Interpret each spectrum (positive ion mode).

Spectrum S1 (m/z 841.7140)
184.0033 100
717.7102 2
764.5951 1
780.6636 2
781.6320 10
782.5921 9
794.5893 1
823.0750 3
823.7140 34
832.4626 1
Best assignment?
Tentative composition C49H98N2O6P+. A better scan would help confirm this. Elutes at 24.1 min.

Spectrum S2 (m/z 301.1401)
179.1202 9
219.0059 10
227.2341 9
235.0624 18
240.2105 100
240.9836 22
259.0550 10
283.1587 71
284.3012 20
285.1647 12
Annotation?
The ion is C16H22NaO4+. This ion alone may not settle the call. Some main peaks are unassigned, so the spectrum may be mixed. Elutes at 24.1 min.

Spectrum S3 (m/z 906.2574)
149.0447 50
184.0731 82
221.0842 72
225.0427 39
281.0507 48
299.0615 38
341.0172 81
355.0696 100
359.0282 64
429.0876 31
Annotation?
Fragments with one fitting formula: 149.0447 C5H9O5+. No formula scored well. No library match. Elutes at 24.1 min.

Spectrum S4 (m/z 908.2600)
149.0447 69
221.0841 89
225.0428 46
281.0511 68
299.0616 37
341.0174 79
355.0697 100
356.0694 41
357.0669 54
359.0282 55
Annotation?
Fragments with one fitting formula: 149.0447 C5H9O5+. No formula scored well. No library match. Elutes at 24.1 min.

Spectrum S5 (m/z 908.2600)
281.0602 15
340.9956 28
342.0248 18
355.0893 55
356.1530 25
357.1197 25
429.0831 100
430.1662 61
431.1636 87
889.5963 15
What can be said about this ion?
Likely siloxane background ion. A better scan would help confirm this. Elutes at 24.1 min.

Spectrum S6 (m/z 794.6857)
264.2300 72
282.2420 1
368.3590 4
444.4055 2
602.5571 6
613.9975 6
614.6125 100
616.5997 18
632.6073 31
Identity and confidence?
The ion is C48H92NO7+. A better scan would help confirm this. Elutes at 24.4 min.

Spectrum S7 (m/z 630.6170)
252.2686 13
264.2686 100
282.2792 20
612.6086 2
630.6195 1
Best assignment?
Tentatively the lipid Cer 42:2;O2 (C42H81NO3, [M+H-H2O]+). Elutes at 24.4 min.
Peak formulas, by exact mass: 252.2686 C17H34N+; 264.2686 C18H34N+; 282.2792 C18H36NO+; 630.6195 C42H80NO2+ precursor

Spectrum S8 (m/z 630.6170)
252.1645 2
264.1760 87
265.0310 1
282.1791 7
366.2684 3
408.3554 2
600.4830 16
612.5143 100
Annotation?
The ion is C42H80NO2+. A better scan would help confirm this. Some main peaks are unassigned, so the spectrum may be mixed. Elutes at 24.4 min.

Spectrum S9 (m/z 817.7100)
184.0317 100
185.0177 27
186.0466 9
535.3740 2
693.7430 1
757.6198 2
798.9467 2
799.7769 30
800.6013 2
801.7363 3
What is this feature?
Tentative composition C47H98N2O6P+. A better scan would help confirm this. Elutes at 24.4 min.

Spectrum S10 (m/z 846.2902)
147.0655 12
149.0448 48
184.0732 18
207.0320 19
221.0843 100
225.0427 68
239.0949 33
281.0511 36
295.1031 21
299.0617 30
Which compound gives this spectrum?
Fragments with one fitting formula: 149.0448 C5H9O5+, 147.0655 C6H11O4+. No formula scored well. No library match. Elutes at 24.4 min.

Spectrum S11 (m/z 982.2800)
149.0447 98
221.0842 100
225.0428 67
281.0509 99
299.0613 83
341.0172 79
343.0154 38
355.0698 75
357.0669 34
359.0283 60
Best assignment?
Fragments with one fitting formula: 149.0447 C5H9O5+. No formula scored well. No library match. Elutes at 24.5 min.

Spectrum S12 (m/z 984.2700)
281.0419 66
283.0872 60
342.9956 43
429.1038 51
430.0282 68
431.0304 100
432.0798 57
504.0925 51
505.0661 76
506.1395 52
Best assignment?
Likely siloxane background ion. A better scan would help confirm this. Elutes at 24.5 min.

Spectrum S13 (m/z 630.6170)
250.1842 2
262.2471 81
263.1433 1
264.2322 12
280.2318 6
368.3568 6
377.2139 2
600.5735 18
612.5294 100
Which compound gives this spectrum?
Tentative composition C42H80NO2+. A better scan would help confirm this. Some main peaks are unassigned, so the spectrum may be mixed. Elutes at 24.6 min.

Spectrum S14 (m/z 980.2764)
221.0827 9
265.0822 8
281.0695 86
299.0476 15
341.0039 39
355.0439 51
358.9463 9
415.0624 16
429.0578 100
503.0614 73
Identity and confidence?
Ion C45H51NNaO22+, likely [M+Na]+ of C45H51NO22; structure open. A better scan would help confirm this. Elutes at 24.6 min.
Peak formulas, by exact mass: 355.0439 C18H11O8+; 429.0578 C22H14NaO8+; 503.0614 C26H15O11+

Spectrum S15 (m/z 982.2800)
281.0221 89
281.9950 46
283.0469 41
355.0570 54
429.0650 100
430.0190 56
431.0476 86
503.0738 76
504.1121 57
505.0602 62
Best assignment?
Tentative composition C43H52NO25+. A better scan would help confirm this. Elutes at 24.6 min.
Peak formulas, by exact mass: 283.0469 C15H9NO5+•; 429.0650 C17H17O13+; 503.0738 C12H23O21+; 504.1121 C23H22NO12+; 505.0602 C22H17O14+

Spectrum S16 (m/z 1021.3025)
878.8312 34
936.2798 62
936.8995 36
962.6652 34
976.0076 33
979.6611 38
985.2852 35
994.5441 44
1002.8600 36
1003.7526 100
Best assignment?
Tentative composition C47H54N2NaO22+. This ion alone may not settle the call. Elutes at 24.6 min.

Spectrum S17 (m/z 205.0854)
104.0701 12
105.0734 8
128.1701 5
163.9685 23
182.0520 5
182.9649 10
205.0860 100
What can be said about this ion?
Tentative composition C12H13O3+. A better scan would help confirm this. Elutes at 24.7 min.

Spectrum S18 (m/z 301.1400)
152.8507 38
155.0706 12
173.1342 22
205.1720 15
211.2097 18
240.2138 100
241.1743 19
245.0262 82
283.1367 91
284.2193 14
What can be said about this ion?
Tentative composition C16H22NaO4+. A better scan would help confirm this. Some main peaks are unassigned, so the spectrum may be mixed. Elutes at 24.8 min.

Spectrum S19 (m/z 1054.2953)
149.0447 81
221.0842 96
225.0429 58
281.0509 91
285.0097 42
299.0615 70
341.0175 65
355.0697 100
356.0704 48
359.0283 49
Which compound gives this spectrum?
Fragments with one fitting formula: 149.0447 C5H9O5+. No formula scored well. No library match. Elutes at 24.9 min.

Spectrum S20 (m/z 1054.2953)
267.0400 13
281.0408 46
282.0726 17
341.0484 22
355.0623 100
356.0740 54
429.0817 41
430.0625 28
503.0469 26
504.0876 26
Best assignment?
Likely siloxane background ion. A better scan would help confirm this. Elutes at 24.9 min.

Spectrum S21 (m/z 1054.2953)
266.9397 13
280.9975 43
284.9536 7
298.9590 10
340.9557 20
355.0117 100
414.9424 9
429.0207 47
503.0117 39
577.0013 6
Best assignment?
Likely siloxane background ion. A better scan would help confirm this. Elutes at 24.9 min.

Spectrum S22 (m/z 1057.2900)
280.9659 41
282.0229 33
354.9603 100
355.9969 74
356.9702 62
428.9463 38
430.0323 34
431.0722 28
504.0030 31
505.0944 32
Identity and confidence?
Likely siloxane background ion. A better scan would help confirm this. Elutes at 24.9 min.

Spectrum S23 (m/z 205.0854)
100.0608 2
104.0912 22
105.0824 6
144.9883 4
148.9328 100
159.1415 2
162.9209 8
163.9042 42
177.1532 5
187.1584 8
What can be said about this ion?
Tentative composition C12H13O3+. A better scan would help confirm this. Some main peaks are unassigned, so the spectrum may be mixed. Elutes at 25.1 min.

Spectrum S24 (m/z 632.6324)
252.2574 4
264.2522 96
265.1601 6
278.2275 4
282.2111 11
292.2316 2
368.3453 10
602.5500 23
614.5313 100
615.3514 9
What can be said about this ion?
The ion is C42H82NO2+. A better scan would help confirm this. Some main peaks are unassigned, so the spectrum may be mixed. Elutes at 25.2 min.

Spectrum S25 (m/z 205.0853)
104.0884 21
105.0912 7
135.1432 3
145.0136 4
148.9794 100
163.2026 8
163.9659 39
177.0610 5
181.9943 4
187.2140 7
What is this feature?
The ion is C12H13O3+. A better scan would help confirm this. Some main peaks are unassigned, so the spectrum may be mixed. Elutes at 25.2 min.

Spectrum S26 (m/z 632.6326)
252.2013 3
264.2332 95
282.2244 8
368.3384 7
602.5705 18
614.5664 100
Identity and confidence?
Tentative composition C42H82NO2+. A better scan would help confirm this. Some main peaks are unassigned, so the spectrum may be mixed. Elutes at 25.3 min.

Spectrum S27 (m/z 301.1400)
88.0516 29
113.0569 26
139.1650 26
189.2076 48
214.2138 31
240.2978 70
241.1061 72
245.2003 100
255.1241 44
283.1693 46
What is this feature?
Tentative composition C16H22NaO4+. A better scan would help confirm this. Some main peaks are unassigned, so the spectrum may be mixed. Elutes at 25.3 min.

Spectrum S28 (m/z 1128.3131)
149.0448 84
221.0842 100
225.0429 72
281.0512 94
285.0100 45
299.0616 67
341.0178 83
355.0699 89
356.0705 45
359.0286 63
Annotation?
Fragments with one fitting formula: 149.0448 C5H9O5+. No formula scored well. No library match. Elutes at 25.3 min.

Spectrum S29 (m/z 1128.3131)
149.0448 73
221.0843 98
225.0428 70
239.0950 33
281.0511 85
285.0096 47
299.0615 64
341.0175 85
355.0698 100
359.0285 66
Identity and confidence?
Fragments with one fitting formula: 149.0448 C5H9O5+. No formula scored well. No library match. Elutes at 25.4 min.

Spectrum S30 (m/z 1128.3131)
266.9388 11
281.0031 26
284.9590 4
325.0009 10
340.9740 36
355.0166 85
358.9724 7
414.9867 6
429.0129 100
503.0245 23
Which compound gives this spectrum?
Likely siloxane background ion. A better scan would help confirm this. Elutes at 25.4 min.

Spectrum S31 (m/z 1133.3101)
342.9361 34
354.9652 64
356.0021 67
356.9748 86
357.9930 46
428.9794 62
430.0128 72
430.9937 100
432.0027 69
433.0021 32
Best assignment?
Likely siloxane background ion. A better scan would help confirm this. Elutes at 25.4 min.

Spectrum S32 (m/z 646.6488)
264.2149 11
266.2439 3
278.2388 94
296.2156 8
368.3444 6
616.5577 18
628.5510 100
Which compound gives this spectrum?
Likely inorganic or metal-containing ion. A better scan would help confirm this. Elutes at 25.5 min.

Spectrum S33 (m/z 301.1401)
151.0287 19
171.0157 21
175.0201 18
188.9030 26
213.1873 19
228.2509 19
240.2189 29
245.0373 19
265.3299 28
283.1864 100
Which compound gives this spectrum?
Tentative composition C16H22NaO4+. A better scan would help confirm this. Some main peaks are unassigned, so the spectrum may be mixed. Elutes at 25.5 min.

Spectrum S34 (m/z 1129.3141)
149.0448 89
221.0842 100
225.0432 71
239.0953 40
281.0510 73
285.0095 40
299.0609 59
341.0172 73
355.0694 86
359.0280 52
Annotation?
Fragments with one fitting formula: 149.0448 C5H9O5+. No formula scored well. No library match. Elutes at 25.5 min.

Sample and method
Organism or sample type: Homo sapiens
Instrument: LTQ Velos ETD
Sample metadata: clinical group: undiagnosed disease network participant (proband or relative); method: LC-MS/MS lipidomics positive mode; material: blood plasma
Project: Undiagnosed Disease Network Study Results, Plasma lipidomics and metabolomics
